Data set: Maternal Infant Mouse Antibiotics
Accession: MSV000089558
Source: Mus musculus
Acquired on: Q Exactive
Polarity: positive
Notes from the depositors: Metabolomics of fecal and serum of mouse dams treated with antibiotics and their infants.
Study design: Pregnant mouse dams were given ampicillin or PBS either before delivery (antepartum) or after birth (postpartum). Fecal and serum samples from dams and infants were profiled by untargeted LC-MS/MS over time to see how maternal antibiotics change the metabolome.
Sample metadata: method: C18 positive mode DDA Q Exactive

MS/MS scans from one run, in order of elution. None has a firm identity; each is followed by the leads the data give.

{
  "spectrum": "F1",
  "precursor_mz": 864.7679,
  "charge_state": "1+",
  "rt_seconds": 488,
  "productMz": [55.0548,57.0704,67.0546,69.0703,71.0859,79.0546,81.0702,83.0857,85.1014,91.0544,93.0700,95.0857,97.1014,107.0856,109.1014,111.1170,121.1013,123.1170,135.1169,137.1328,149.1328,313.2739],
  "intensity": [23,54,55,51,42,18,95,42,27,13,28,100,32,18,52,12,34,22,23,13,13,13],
  "ann": ["C4H7+","C4H9+","C5H7+","C5H9+","C5H11+","C6H7+","C6H9+","C6H11+","C6H13+","C7H7+","C7H9+","C7H11+","C7H13+","C8H11+","C8H13+","C8H15+","C9H13+","C9H15+","C10H15+","C10H17+","C11H17+","C19H37O3+"]
}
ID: Best ion formula, uncertain: C53H102NO7+.

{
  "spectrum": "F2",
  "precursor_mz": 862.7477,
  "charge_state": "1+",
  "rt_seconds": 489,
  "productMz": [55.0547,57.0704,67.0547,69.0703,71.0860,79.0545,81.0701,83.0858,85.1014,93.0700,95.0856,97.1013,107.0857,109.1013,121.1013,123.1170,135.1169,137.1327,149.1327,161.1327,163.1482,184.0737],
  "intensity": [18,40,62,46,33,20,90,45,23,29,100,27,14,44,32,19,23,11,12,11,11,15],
  "ann": ["C4H7+","C4H9+","C5H7+","C5H9+","C5H11+","C6H7+","C6H9+","C6H11+","C6H13+","C7H9+","C7H11+","C7H13+","C8H11+","C8H13+","C9H13+","C9H15+","C10H15+","C10H17+","C11H17+","C12H17+","C12H19+","C9H12O4+•"]
}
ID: Best ion formula, uncertain: C53H100NO7+.

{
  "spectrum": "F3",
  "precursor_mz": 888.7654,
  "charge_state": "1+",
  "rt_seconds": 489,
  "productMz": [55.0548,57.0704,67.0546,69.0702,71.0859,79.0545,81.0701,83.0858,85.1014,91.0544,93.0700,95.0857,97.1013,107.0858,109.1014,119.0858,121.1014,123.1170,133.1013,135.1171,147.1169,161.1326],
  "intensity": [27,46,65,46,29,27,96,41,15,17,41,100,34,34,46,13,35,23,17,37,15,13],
  "ann": ["C4H7+","C4H9+","C5H7+","C5H9+","C5H11+","C6H7+","C6H9+","C6H11+","C6H13+","C7H7+","C7H9+","C7H11+","C7H13+","C8H11+","C8H13+","C9H11+","C9H13+","C9H15+","C10H13+","C10H15+","C11H15+","C12H17+"]
}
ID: Likely formula C55H98O7 ([M+NH4]+, ion C55H102NO7+). Class: Glycerolipids.

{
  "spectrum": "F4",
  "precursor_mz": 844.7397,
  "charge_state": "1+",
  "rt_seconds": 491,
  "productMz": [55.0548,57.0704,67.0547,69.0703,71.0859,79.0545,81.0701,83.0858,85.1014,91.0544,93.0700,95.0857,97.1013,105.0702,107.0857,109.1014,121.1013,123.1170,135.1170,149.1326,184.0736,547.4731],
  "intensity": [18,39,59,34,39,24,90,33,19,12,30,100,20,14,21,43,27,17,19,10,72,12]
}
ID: Fragments with one fitting formula: 149.1326 C11H17+, 135.1170 C10H15+, 123.1170 C9H15+, 121.1013 C9H13+, 109.1014 C8H13+, 107.0857 C8H11+, 105.0702 C8H9+, 97.1013 C7H13+, 95.0857 C7H11+, 93.0700 C7H9+, 91.0544 C7H7+, 85.1014 C6H13+, 83.0858 C6H11+, 81.0701 C6H9+, 79.0545 C6H7+, 71.0859 C5H11+, 69.0703 C5H9+, 67.0547 C5H7+. No confident formula. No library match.

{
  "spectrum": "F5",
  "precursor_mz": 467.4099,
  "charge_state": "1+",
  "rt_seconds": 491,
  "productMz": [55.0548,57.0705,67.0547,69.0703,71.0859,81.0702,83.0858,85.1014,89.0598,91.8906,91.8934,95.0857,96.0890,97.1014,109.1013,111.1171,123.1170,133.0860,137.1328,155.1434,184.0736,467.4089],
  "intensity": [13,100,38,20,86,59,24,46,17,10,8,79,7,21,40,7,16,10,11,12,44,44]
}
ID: Fragments with one fitting formula: 155.1434 C10H19O+, 137.1328 C10H17+, 133.0860 C6H13O3+, 123.1170 C9H15+, 111.1171 C8H15+, 109.1013 C8H13+, 97.1014 C7H13+, 95.0857 C7H11+, 89.0598 C4H9O2+, 85.1014 C6H13+, 83.0858 C6H11+, 81.0702 C6H9+, 71.0859 C5H11+, 69.0703 C5H9+, 67.0547 C5H7+. No confident formula. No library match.

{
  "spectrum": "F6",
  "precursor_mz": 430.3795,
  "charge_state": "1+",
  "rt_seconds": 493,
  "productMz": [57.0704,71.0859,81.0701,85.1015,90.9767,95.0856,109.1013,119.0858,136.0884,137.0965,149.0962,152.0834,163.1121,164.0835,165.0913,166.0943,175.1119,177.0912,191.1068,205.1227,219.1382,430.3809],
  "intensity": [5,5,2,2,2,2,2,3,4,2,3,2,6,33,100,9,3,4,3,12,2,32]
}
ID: Fragments with one fitting formula: 165.0913 C10H13O2+, 163.1121 C11H15O+. No confident formula. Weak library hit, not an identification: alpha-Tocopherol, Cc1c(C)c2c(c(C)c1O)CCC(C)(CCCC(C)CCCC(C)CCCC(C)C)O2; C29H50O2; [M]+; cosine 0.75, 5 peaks.

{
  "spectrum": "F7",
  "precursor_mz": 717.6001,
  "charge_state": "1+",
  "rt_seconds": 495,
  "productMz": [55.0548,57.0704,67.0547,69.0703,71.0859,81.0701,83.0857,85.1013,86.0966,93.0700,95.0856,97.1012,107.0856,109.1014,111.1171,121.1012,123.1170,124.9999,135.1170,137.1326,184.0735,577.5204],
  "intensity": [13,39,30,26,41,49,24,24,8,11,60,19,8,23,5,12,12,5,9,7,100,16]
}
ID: Fragments with one fitting formula: 137.1326 C10H17+, 135.1170 C10H15+, 123.1170 C9H15+, 121.1012 C9H13+, 111.1171 C8H15+, 109.1014 C8H13+, 107.0856 C8H11+, 97.1012 C7H13+, 95.0856 C7H11+, 93.0700 C7H9+, 86.0966 C5H12N+, 85.1013 C6H13+, 83.0857 C6H11+, 81.0701 C6H9+, 71.0859 C5H11+, 69.0703 C5H9+, 67.0547 C5H7+, 57.0704 C4H9+. No confident formula. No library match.

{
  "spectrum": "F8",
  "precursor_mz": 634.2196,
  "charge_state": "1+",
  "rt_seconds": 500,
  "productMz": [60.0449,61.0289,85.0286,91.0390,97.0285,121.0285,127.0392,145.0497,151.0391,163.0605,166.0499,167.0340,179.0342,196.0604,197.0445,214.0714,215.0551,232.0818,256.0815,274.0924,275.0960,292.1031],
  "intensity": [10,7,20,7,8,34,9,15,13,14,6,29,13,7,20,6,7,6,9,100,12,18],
  "ann": ["C2H6NO+","C2H5O2+","C4H5O2+","C3H7O3+","C5H5O2+","C7H5O2+","C6H7O3+","C6H9O4+","C8H7O3+","C6H11O5+","C8H8NO3+","C8H7O4+","C9H7O4+","C9H10NO4+","C9H9O5+","C9H12NO5+","C9H11O6+","C9H14NO6+","C11H14NO6+","C11H16NO7+","","C11H18NO8+"]
}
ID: Likely formula C23H39NO19 ([M+H]+, ion C23H40NO19+).
Structure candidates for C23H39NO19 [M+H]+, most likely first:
  Glycan 3'-Sialyllactose, CC(=O)NC1C(O)CC(OC2C(O)C(CO)OC(OC3C(CO)OC(O)C(O)C3O)C2O)(C(=O)O)OC1C(O)C(O)CO, p=0.30
  Glycan 6'-Sialyllactose, CC(=O)NC1C(O)CC(OCC2OC(OC3C(CO)OC(O)C(O)C3O)C(O)C(O)C2O)(C(=O)O)OC1C(O)C(O)CO, p=0.15
  3'-Sialyllactose, CC(=O)NC1C(O)CC(OC2C(O)C(CO)OC(OC(C(O)CO)C(O)C(O)C=O)C2O)(C(=O)O)OC1C(O)C(O)CO, p=0.09
  CC(=O)NC1C(O)CC(OCC2OC(OC(C(O)CO)C(O)C(O)C=O)C(O)C(O)C2O)(C(=O)O)OC1C(O)C(O)CO, p=0.06
  CC(=O)NC1C(O)CC(OC2C(O)C(CO)OC(OC3C(O)C(O)OC(CO)C3O)C2O)(C(=O)O)OC1C(O)C(O)CO, p=0.04
  other, p=0.36

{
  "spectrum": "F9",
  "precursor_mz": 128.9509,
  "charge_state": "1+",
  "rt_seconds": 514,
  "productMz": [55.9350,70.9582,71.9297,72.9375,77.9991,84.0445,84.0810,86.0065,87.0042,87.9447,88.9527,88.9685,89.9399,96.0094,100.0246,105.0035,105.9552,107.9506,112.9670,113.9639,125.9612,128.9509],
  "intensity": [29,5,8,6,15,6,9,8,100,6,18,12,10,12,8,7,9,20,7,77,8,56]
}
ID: Best ion formula, uncertain: C2H3Cl2O2+. The call may need more than this one scan. Some main peaks are unassigned, so the spectrum may be mixed.

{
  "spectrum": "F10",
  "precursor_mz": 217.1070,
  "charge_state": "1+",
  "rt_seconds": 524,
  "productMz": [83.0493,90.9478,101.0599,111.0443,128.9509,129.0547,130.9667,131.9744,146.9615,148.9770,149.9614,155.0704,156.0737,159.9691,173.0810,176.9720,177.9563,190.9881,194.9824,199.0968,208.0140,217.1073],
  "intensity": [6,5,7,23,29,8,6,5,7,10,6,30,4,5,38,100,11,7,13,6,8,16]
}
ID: Best ion formula, uncertain: C10H17O5+. A better scan would help confirm this. Some main peaks are unassigned, so the spectrum may be mixed.

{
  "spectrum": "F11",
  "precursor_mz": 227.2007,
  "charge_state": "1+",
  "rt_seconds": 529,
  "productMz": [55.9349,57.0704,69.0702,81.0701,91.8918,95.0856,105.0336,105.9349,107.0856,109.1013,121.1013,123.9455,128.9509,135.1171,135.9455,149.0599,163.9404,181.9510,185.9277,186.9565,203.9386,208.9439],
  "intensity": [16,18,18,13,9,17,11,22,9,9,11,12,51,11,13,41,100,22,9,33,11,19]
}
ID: Best ion formula, uncertain: C14H27O2+. The call may need more than this one scan. Some main peaks are unassigned, so the spectrum may be mixed.

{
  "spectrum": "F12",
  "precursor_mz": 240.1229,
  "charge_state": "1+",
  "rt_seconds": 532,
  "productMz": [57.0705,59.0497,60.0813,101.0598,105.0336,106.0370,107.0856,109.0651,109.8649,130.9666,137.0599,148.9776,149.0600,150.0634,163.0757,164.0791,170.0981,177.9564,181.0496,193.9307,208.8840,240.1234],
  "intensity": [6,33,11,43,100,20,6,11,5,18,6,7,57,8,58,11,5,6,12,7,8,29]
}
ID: Precursor loses C3H9N to 181.0496, C3H9NO2 to 149.0600. Fragments with one fitting formula: 137.0599 C8H9O2+, 109.0651 C7H9O+, 107.0856 C8H11+, 101.0598 C5H9O2+, 60.0813 C3H10N+. Formula candidates: C12H18NO4+ (score 0.32, explains 57%). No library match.

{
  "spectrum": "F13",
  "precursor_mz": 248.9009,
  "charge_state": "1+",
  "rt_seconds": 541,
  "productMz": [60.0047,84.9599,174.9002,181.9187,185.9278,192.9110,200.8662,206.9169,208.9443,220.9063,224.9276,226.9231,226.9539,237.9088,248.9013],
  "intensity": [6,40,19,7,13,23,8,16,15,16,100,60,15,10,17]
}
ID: Likely inorganic or metal-containing ion.

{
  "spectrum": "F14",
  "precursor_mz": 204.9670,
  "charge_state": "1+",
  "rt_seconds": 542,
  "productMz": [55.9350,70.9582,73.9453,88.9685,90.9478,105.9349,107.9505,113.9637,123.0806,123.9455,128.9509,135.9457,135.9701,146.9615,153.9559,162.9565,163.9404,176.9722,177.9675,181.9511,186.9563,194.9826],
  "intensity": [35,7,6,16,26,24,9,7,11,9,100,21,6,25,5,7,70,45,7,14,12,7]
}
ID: Likely inorganic or metal-containing ion.

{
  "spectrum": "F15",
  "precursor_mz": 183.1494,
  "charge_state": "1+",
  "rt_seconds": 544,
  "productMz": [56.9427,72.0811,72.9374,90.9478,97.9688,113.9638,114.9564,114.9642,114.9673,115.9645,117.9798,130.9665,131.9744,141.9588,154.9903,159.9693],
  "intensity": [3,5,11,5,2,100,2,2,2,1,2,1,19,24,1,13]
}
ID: Likely inorganic or metal-containing ion.

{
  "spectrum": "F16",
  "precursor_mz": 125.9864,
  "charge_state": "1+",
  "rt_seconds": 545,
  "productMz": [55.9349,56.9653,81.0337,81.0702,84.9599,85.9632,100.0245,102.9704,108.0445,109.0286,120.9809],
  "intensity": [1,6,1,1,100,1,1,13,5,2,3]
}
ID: Likely calcium adduct ion: CaC3H4NO2+.

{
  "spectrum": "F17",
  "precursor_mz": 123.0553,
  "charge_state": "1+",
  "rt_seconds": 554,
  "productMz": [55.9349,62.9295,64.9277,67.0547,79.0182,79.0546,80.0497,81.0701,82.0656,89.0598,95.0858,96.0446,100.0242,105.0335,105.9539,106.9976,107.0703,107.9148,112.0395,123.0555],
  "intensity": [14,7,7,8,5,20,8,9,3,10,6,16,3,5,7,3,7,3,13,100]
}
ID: Composition C6H7N2O+; not identified further.

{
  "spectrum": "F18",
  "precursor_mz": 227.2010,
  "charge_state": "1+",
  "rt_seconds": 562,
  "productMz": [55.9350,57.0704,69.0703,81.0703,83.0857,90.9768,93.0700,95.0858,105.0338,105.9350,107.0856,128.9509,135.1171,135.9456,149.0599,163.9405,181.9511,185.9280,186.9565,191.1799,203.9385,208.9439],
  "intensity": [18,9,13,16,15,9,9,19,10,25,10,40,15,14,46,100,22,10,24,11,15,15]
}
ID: Best ion formula, uncertain: C14H27O2+. The call may need more than this one scan. Some main peaks are unassigned, so the spectrum may be mixed.

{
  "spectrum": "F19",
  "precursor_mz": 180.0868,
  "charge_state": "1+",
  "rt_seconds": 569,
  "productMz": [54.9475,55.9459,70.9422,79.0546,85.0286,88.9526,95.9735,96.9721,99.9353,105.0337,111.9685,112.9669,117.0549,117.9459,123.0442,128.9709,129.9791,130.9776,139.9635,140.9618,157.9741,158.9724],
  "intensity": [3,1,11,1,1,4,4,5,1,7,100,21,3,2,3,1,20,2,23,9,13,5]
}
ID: Best ion formula, uncertain: C6H14NO5+. The call may need more than this one scan. Some main peaks are unassigned, so the spectrum may be mixed.

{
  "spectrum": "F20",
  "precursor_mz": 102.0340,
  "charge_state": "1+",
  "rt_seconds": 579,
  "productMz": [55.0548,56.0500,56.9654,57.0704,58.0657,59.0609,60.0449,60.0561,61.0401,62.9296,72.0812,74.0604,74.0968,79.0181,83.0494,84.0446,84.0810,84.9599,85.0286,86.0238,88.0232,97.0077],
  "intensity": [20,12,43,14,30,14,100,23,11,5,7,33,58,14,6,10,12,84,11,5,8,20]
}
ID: No confident formula. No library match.

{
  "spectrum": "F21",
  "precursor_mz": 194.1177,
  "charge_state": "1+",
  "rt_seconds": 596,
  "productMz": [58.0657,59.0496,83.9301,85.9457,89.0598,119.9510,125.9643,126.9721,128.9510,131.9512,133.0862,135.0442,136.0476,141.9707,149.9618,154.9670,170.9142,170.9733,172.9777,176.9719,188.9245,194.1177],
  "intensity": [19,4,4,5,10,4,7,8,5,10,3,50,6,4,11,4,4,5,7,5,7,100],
  "ann": ["C3H8N+","C3H7O+","","","","","","","","","","C8H7O2+ loss of C3H9N","","","","","","","","","","C11H16NO2+ precursor"]
}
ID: Best ion formula, uncertain: C11H16NO2+.
Structure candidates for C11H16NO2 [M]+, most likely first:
  (3-carboxyphenyl)methyl-trimethylazanium, C[N+](C)(C)Cc1cccc(C(=O)O)c1, p=0.28
  (4-carboxyphenyl)methyl-trimethylazanium, C[N+](C)(C)Cc1ccc(C(=O)O)cc1, p=0.05
  other, p=0.67

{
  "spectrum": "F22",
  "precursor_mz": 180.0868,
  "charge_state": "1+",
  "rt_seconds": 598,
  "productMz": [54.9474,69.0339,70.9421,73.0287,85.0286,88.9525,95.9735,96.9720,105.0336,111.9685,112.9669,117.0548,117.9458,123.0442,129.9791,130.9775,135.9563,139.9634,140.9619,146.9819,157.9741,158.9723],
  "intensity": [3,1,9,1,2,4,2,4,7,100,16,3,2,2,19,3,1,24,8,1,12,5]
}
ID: Best ion formula, uncertain: C6H14NO5+. The call may need more than this one scan. Some main peaks are unassigned, so the spectrum may be mixed.
